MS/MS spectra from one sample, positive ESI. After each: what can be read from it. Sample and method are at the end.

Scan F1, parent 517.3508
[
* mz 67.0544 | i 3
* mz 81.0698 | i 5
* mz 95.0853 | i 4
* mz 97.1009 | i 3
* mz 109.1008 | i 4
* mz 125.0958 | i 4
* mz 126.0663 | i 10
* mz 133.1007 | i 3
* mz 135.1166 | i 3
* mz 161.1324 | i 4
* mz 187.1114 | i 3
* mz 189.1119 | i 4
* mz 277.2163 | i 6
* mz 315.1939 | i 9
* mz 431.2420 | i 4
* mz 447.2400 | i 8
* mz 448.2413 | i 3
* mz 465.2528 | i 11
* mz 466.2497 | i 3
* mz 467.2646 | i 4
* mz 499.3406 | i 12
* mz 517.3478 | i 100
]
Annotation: Tentative composition C29H50NaO6+. RT 4.8 min.
Peaks: 67.0544 C5H7+ | 81.0698 C6H9+ | 95.0853 C7H11+ | 97.1009 C7H13+ | 109.1008 C8H13+ | 125.0958 C8H13O+ | 133.1007 C10H13+ | 135.1166 C10H15+ | 161.1324 C12H17+ | 187.1114 C13H15O+ | 189.1119 C9H17O4+ | 277.2163 C18H29O2+ | 315.1939 C18H28NaO3+ | 431.2420 C23H36NaO6+ (C6H14 lost) | 499.3406 C29H48NaO5+ (H2O lost) | 517.3478 precursor

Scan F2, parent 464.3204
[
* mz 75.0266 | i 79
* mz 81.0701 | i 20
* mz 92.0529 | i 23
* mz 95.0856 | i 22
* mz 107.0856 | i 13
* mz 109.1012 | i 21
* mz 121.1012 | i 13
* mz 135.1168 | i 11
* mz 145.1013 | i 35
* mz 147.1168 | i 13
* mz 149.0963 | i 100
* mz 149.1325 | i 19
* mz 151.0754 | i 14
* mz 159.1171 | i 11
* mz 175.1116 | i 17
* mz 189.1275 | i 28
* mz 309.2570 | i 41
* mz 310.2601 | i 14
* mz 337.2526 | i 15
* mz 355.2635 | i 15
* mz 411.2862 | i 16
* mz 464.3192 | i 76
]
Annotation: Likely formula C27H45NO3S ([M+H]+, ion C27H46NO3S+). RT 4.9 min.
Candidates for C27H45NO3S [M+H]+, with the chance of each: CSCCNC(=O)CCC(C)C1CCC2C3CCC4CC(O)CCC4(C)C3CC(=O)C12C (in silico) 22% | something else 78%
Peaks: 75.0266 C3H7S+ | 81.0701 C6H9+ | 92.0529 C3H10NS+ | 95.0856 C7H11+ | 107.0856 C8H11+ | 109.1012 C8H13+ | 121.1012 C9H13+ | 135.1168 C10H15+ | 145.1013 C11H13+ | 147.1168 C11H15+ | 149.0963 C10H13O+ | 149.1325 C11H17+ | 151.0754 C9H11O2+ | 159.1171 C12H15+ | 175.1116 C12H15O+ | 189.1275 C13H17O+ | 309.2570 C23H33+ (C4H13NO3S lost) | 337.2526 C24H33O+ (C3H13NO2S lost) | 355.2635 C24H35O2+ (C3H11NOS lost) | 464.3192 precursor

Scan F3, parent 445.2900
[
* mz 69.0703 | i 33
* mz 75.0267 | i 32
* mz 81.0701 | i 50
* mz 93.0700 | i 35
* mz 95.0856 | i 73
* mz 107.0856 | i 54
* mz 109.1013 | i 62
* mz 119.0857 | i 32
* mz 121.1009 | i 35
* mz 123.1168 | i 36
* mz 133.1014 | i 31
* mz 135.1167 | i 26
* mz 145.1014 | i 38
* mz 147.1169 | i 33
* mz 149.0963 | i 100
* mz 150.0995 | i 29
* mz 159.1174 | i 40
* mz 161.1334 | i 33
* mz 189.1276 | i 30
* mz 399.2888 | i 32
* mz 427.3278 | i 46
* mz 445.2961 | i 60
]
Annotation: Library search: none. Tentative formulas, best first: C22H41N2O7+ (score 0.20, explains 86%). Fragments with one fitting formula: 161.1334 C12H17+, 159.1174 C12H15+, 147.1169 C11H15+, 145.1014 C11H13+, 135.1167 C10H15+, 133.1014 C10H13+, 123.1168 C9H15+, 121.1009 C9H13+, 119.0857 C9H11+, 109.1013 C8H13+, 107.0856 C8H11+, 95.0856 C7H11+, 93.0700 C7H9+, 81.0701 C6H9+, 69.0703 C5H9+. RT 4.6 min.

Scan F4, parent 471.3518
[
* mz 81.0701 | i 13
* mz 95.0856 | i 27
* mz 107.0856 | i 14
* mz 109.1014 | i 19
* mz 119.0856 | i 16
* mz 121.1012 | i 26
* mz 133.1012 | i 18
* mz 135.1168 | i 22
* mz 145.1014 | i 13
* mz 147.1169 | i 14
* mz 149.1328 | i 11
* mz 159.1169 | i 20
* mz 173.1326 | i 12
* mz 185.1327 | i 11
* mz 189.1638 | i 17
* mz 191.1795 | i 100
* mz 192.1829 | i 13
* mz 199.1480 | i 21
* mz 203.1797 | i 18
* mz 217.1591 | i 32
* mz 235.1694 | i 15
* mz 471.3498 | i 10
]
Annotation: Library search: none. Tentative formulas, best first: C27H51O4S+ (score 0.11, explains 96%). Fragments with one fitting formula: 173.1326 C13H17+, 159.1169 C12H15+, 149.1328 C11H17+, 147.1169 C11H15+, 145.1014 C11H13+, 135.1168 C10H15+, 133.1012 C10H13+, 121.1012 C9H13+, 119.0856 C9H11+, 109.1014 C8H13+, 107.0856 C8H11+, 95.0856 C7H11+, 81.0701 C6H9+. RT 4.8 min.

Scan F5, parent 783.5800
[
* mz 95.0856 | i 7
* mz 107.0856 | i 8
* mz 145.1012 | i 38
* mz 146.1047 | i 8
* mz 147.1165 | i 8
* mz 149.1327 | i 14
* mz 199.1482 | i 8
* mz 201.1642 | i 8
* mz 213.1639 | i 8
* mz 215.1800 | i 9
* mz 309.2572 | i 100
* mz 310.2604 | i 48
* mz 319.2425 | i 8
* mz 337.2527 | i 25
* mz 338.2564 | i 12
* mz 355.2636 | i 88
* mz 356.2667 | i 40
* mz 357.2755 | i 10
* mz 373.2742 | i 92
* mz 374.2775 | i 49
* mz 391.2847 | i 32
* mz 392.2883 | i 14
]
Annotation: Tentative composition C48H79O8+. A better scan would help confirm this. RT 4.7 min.
Peaks: 95.0856 C7H11+ | 107.0856 C8H11+ | 145.1012 C11H13+ | 147.1165 C11H15+ | 149.1327 C11H17+ | 199.1482 C15H19+ | 201.1642 C15H21+ | 213.1639 C16H21+ | 215.1800 C16H23+ | 309.2572 C23H33+ | 319.2425 C24H31+ | 337.2527 C24H33O+ | 355.2636 C24H35O2+ | 373.2742 C24H37O3+ | 391.2847 C24H39O4+

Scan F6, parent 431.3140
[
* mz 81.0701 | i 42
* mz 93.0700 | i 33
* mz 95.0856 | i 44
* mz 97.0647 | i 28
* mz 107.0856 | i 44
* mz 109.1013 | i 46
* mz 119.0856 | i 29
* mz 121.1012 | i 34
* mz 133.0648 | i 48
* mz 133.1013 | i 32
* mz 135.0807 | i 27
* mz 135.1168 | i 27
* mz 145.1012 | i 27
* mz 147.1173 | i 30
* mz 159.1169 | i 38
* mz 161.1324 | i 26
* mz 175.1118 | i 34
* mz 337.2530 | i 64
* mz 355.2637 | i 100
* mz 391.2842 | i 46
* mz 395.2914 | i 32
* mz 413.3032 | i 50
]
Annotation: Tentatively CC(CCC(=O)OCCCO)C1CCC2C3C(O)C(O)C4CC(O)CCC4(C)C3CCC12C or a related isomer (C27H46O6, [M+H-2H2O]+). RT 4.6 min.
Candidates for C27H46O6 [M+H-2H2O]+, with the chance of each: CC(CCC(=O)OCCCO)C1CCC2C3C(O)C(O)C4CC(O)CCC4(C)C3CCC12C 13% | something else 87%
Peaks: 81.0701 C6H9+ | 93.0700 C7H9+ | 95.0856 C7H11+ | 97.0647 C6H9O+ | 107.0856 C8H11+ | 109.1013 C8H13+ | 119.0856 C9H11+ | 121.1012 C9H13+ | 133.0648 C9H9O+ | 133.1013 C10H13+ | 135.0807 C9H11O+ | 135.1168 C10H15+ | 145.1012 C11H13+ | 147.1173 C11H15+ | 159.1169 C12H15+ | 161.1324 C12H17+ | 175.1118 C12H15O+ | 337.2530 C24H33O+ (C3H10O3 lost) | 355.2637 C24H35O2+ (C3H8O2 lost) | 391.2842 C24H39O4+ (C3H4 lost) | 413.3032 C27H41O3+ (H2O lost)

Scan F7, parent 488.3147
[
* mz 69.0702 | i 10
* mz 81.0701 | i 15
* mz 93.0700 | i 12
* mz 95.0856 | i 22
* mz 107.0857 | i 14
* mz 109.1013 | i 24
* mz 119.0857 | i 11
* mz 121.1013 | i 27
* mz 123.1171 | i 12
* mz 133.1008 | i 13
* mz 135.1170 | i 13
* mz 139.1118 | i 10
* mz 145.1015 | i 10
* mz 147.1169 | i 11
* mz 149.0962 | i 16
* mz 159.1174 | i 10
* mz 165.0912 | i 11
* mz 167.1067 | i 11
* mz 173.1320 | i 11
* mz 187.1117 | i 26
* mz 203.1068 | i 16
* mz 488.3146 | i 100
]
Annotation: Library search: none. Tentative formulas, best first: C32H42NO3+ (score 0.22, explains 100%). Fragments with one fitting formula: 173.1320 C13H17+, 159.1174 C12H15+, 147.1169 C11H15+, 145.1015 C11H13+, 135.1170 C10H15+, 133.1008 C10H13+, 123.1171 C9H15+, 121.1013 C9H13+, 119.0857 C9H11+, 109.1013 C8H13+, 107.0857 C8H11+, 95.0856 C7H11+, 93.0700 C7H9+, 81.0701 C6H9+, 69.0702 C5H9+. RT 4.9 min.

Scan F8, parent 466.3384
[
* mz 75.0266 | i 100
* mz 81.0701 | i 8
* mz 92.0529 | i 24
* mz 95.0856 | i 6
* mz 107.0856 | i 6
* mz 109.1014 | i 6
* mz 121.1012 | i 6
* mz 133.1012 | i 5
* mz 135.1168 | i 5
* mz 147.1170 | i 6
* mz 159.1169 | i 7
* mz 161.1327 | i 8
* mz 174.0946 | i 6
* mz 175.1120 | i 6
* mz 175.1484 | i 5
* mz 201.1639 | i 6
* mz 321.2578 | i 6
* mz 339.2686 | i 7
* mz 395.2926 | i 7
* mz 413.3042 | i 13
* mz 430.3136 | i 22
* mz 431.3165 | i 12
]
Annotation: Likely formula C27H47NO3S ([M+H]+, ion C27H48NO3S+). RT 4.6 min.
Candidates for C27H47NO3S [M+H]+, with the chance of each: CSCCNC(=O)CCC(C)C1CCC2C3CCC4CC(O)CCC4(C)C3CC(O)C12C 16% | CSCCNC(=O)CCC(C)C1CCC2C3C(O)CC4CC(O)CCC4(C)C3CCC12C 11% | CSCCNC(=O)CCC(C)C1CCC2C3CC(O)C4CC(O)CCC4(C)C3CCC12C (in silico) 3% | something else 70%
Peaks: 75.0266 C3H7S+ | 81.0701 C6H9+ | 92.0529 C3H10NS+ | 95.0856 C7H11+ | 107.0856 C8H11+ | 109.1014 C8H13+ | 121.1012 C9H13+ | 133.1012 C10H13+ | 135.1168 C10H15+ | 147.1170 C11H15+ | 159.1169 C12H15+ | 161.1327 C12H17+ | 174.0946 C8H16NOS+ | 175.1120 C12H15O+ | 175.1484 C13H19+ | 201.1639 C15H21+ | 321.2578 C24H33+ (C3H15NO3S lost) | 339.2686 C24H35O+ (C3H13NO2S lost) | 430.3136 C27H44NOS+ (2 H2O lost)

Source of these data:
Organism or sample type: Rattus norvegicus
Mass spectrometer: Q Exactive
Sample: material: feces
Project: ONR RatStudy
